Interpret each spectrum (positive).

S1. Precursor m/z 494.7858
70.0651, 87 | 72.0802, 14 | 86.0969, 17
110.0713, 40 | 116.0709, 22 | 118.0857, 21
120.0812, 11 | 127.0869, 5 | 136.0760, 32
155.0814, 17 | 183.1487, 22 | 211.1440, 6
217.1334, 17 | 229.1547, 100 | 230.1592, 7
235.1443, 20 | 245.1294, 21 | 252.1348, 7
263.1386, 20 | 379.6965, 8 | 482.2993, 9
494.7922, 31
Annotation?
Low-mass fragments fit 155.0814 C7H11N2O2+, 136.0760 C8H10NO+, 127.0869 C6H11N2O+, 118.0857 C5H12NO2+, 116.0709 C5H10NO2+, 110.0713 C5H8N3+, 86.0969 C5H12N+, 72.0802 C4H10N+, 70.0651 C4H8N+. Often a marker: 136.0760 (tyrosine immonium), 110.0713 (histidine immonium), 86.0969 (leucine or isoleucine immonium); isomers are possible. Retention 6.8 min.

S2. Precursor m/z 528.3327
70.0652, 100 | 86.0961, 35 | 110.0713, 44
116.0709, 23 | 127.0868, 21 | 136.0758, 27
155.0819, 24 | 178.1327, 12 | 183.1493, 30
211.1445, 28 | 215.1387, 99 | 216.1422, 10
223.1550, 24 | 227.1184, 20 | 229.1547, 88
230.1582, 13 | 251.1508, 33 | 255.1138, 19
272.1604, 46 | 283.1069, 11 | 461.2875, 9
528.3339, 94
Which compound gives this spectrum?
Low-mass fragments fit 136.0758 C8H10NO+, 127.0868 C6H11N2O+, 116.0709 C5H10NO2+, 110.0713 C5H8N3+, 86.0961 C5H12N+, 70.0652 C4H8N+. Often a marker: 136.0758 (tyrosine immonium), 110.0713 (histidine immonium), 86.0961 (leucine or isoleucine immonium); isomers are possible. Retention 6.8 min.

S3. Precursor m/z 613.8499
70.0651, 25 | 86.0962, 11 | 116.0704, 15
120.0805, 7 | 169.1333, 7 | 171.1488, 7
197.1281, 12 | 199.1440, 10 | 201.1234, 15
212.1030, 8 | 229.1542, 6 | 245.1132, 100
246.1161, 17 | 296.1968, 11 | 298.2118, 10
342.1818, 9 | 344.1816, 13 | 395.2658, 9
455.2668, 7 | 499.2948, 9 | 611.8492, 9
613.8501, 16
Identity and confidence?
Low-mass fragments fit 171.1488 C9H19N2O+, 169.1333 C9H17N2O+, 116.0704 C5H10NO2+, 86.0962 C5H12N+, 70.0651 C4H8N+. Often a marker: 70.0651 (proline immonium); isomers are possible. Retention 6.8 min.

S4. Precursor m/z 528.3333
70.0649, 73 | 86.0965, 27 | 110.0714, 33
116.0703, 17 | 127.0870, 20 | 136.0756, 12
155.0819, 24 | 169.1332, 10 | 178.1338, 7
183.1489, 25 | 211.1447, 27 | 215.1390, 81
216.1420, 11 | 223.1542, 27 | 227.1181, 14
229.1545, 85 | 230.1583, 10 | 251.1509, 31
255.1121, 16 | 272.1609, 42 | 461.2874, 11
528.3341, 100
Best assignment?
Low-mass fragments fit 169.1332 C9H17N2O+, 136.0756 C8H10NO+, 116.0703 C5H10NO2+, 86.0965 C5H12N+, 70.0649 C4H8N+. Often a marker: 86.0965 (leucine or isoleucine immonium), 70.0649 (proline immonium); isomers are possible. Retention 6.8 min.

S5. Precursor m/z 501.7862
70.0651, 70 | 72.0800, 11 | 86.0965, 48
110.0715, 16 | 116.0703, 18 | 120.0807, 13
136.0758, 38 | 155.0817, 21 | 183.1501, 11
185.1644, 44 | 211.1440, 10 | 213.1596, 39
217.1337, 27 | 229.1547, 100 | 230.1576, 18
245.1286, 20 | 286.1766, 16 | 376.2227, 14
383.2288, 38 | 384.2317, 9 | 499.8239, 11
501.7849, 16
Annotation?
Low-mass fragments fit 155.0817 C7H11N2O2+, 136.0758 C8H10NO+, 116.0703 C5H10NO2+, 86.0965 C5H12N+, 72.0800 C4H10N+, 70.0651 C4H8N+. Often a marker: 136.0758 (tyrosine immonium), 86.0965 (leucine or isoleucine immonium), 70.0651 (proline immonium); isomers are possible. Retention 6.8 min.

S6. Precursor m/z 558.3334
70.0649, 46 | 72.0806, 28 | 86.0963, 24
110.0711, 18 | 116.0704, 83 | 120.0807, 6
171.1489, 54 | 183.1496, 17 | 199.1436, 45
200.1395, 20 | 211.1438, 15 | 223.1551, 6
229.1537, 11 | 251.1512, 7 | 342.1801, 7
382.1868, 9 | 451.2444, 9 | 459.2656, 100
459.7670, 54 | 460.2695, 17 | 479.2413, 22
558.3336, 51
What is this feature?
Low-mass fragments fit 171.1489 C9H19N2O+, 116.0704 C5H10NO2+, 110.0711 C5H8N3+, 86.0963 C5H12N+, 72.0806 C4H10N+, 70.0649 C4H8N+. Often a marker: 110.0711 (histidine immonium), 86.0963 (leucine or isoleucine immonium), 70.0649 (proline immonium); isomers are possible. Retention 6.9 min.

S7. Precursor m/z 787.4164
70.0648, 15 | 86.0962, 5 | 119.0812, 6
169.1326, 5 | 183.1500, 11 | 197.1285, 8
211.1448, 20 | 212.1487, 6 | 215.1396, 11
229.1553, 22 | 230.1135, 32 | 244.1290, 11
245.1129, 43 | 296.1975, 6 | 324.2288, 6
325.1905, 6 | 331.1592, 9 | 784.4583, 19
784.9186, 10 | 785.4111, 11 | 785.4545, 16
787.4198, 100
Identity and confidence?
Low-mass fragments fit 119.0812 C4H11N2O2+, 86.0962 C5H12N+, 70.0648 C4H8N+. Often a marker: 70.0648 (proline immonium); isomers are possible. Retention 6.8 min.

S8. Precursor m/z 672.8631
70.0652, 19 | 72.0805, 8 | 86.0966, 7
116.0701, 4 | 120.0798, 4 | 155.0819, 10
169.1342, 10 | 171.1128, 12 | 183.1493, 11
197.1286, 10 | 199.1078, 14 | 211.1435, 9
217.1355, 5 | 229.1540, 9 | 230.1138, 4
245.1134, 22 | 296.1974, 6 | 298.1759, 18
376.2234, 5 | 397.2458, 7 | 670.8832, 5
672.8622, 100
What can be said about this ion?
Low-mass fragments fit 171.1128 C8H15N2O2+, 116.0701 C5H10NO2+, 86.0966 C5H12N+, 72.0805 C4H10N+, 70.0652 C4H8N+. Often a marker: 86.0966 (leucine or isoleucine immonium), 70.0652 (proline immonium); isomers are possible. Retention 6.8 min.

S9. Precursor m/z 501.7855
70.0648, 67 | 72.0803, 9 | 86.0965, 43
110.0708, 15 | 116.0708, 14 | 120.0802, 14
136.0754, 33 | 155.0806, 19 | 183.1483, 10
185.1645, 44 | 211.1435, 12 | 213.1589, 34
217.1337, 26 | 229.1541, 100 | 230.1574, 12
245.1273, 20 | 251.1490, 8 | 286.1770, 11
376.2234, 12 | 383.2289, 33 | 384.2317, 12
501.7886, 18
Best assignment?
Low-mass fragments fit 136.0754 C8H10NO+, 116.0708 C5H10NO2+, 110.0708 C5H8N3+, 86.0965 C5H12N+, 72.0803 C4H10N+, 70.0648 C4H8N+. Often a marker: 136.0754 (tyrosine immonium), 110.0708 (histidine immonium), 86.0965 (leucine or isoleucine immonium); isomers are possible. Retention 6.8 min.

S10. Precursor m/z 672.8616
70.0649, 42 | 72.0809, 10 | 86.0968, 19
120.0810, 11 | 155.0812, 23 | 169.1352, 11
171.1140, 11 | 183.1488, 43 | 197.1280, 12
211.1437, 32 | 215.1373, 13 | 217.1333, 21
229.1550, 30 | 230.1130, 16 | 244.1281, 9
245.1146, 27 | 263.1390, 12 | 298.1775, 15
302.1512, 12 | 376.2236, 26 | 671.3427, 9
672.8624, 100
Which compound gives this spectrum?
Low-mass fragments fit 155.0812 C7H11N2O2+, 86.0968 C5H12N+, 72.0809 C4H10N+, 70.0649 C4H8N+. Often a marker: 86.0968 (leucine or isoleucine immonium), 70.0649 (proline immonium); isomers are possible. Retention 6.8 min.

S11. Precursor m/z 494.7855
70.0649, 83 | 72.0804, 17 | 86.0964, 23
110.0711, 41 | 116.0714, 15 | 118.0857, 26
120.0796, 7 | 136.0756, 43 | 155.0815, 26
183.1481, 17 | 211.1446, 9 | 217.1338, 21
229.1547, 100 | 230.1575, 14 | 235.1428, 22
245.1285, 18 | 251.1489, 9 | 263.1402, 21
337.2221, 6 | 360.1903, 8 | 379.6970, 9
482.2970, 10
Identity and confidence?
Low-mass fragments fit 155.0815 C7H11N2O2+, 136.0756 C8H10NO+, 118.0857 C5H12NO2+, 110.0711 C5H8N3+, 86.0964 C5H12N+, 72.0804 C4H10N+, 70.0649 C4H8N+. Often a marker: 136.0756 (tyrosine immonium), 110.0711 (histidine immonium), 86.0964 (leucine or isoleucine immonium); isomers are possible. Retention 6.8 min.

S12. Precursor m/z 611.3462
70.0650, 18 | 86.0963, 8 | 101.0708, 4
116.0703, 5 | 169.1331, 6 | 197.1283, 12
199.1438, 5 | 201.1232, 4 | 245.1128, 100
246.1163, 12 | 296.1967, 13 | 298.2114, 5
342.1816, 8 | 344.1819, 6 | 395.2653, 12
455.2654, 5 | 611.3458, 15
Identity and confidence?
Low-mass fragments fit 169.1331 C9H17N2O+, 116.0703 C5H10NO2+, 86.0963 C5H12N+, 70.0650 C4H8N+. Often a marker: 70.0650 (proline immonium); isomers are possible. Retention 6.8 min.

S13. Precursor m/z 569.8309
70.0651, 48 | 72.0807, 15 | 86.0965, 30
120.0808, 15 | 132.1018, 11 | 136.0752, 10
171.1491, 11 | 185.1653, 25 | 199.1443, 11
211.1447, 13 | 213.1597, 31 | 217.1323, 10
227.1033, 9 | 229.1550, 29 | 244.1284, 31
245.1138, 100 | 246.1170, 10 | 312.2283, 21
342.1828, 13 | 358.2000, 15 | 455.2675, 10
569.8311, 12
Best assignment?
Low-mass fragments fit 171.1491 C9H19N2O+, 136.0752 C8H10NO+, 132.1018 C6H14NO2+, 86.0965 C5H12N+, 72.0807 C4H10N+, 70.0651 C4H8N+. Often a marker: 86.0965 (leucine or isoleucine immonium), 70.0651 (proline immonium); isomers are possible. Retention 6.8 min.

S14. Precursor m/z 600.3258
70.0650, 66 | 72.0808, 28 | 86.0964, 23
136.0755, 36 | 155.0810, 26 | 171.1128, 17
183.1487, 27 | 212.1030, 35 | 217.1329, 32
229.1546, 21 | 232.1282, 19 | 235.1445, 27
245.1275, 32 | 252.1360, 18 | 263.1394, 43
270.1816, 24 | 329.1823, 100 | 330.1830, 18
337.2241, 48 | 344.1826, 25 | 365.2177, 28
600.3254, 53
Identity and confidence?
Low-mass fragments fit 171.1128 C8H15N2O2+, 155.0810 C7H11N2O2+, 136.0755 C8H10NO+, 86.0964 C5H12N+, 72.0808 C4H10N+, 70.0650 C4H8N+. Often a marker: 136.0755 (tyrosine immonium), 86.0964 (leucine or isoleucine immonium), 70.0650 (proline immonium); isomers are possible. Formula candidates: C32H46N3O8+ (100% of fragment height). Retention 6.8 min.

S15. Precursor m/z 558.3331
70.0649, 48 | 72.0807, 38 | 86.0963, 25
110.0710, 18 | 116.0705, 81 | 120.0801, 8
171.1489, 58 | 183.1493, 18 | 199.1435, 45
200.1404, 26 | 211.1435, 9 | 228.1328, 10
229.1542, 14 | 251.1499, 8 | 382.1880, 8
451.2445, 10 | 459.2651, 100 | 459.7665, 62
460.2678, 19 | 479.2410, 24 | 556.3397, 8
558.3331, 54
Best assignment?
Low-mass fragments fit 171.1489 C9H19N2O+, 116.0705 C5H10NO2+, 110.0710 C5H8N3+, 86.0963 C5H12N+, 72.0807 C4H10N+, 70.0649 C4H8N+. Often a marker: 110.0710 (histidine immonium), 86.0963 (leucine or isoleucine immonium), 70.0649 (proline immonium); isomers are possible. Retention 6.8 min.

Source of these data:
Acquired on: impact
Sample metadata: extract: solid-phase extraction; time: 48 h; run type: medium control; medium: LB
Project: Burkholderia trimethoprim LB
